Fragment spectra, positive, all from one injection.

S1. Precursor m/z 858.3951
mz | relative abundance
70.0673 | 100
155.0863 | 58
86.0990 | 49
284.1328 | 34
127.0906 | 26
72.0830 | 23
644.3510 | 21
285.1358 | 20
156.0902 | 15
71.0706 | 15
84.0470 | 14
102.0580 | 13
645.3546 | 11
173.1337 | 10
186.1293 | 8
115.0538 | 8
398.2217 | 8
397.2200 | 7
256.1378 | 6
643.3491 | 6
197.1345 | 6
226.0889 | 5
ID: Low-mass fragments fit 173.1337 C13H17+, 155.0863 C12H11+. tR 3.9 min.

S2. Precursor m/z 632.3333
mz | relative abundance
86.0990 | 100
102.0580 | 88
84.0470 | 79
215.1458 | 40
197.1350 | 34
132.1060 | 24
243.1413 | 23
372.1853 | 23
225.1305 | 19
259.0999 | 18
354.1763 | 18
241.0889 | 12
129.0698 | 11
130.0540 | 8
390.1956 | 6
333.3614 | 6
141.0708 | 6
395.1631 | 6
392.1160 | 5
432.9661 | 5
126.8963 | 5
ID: Tentative composition C29H47N5NaO9+. This ion alone may not settle the call. Much of the strong signal is not assigned to this ion. tR 4.0 min.

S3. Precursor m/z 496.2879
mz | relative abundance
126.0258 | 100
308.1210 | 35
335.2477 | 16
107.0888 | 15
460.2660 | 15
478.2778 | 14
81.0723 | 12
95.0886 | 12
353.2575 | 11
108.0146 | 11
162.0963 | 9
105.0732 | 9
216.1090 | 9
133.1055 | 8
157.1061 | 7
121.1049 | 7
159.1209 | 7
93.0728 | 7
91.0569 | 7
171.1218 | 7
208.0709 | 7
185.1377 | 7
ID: Losses from the precursor: H2O to 478.2778, 2 H2O to 460.2660. tR 4.8 min.

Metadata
Organism or sample type: Mus musculus
MS platform: Q Exactive
Study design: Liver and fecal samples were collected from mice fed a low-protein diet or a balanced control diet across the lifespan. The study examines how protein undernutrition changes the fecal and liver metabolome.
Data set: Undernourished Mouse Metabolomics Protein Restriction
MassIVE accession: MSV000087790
